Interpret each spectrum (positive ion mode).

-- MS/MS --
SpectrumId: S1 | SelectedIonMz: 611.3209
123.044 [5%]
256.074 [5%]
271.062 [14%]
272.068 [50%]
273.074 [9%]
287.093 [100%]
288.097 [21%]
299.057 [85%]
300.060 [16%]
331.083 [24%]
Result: Formula candidates: C33H48NaO9+ (score 0.13, explains 100%). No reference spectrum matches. Eluted at 377 s.

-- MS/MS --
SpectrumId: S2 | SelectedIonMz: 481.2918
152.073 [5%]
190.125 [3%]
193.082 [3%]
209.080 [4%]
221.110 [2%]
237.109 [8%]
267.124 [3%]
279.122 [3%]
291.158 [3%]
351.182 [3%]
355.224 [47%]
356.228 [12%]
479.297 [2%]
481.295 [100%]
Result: Best ion formula, uncertain: C28H42NaO5+. This scan alone may not settle the call. Eluted at 361 s.

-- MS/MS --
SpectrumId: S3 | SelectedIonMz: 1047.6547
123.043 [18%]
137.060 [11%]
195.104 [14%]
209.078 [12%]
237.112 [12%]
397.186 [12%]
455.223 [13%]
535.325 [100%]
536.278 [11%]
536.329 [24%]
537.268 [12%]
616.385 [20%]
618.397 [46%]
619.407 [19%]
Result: Best ion formula, uncertain: C56H96NaO16+. Another ion of the same compound would help confirm this. Confidence 0.58. Eluted at 385 s.
Peak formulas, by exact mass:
- 237.112 C11H18NaO4+
- 195.104 C11H15O3+

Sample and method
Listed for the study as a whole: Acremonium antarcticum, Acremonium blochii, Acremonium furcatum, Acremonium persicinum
MS platform: impact HD
Preparation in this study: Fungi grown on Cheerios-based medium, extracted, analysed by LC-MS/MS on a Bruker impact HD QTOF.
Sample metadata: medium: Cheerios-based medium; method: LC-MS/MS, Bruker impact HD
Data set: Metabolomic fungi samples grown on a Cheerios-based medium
Keywords: Metabolomic, fungi, Microbes, Cheerios
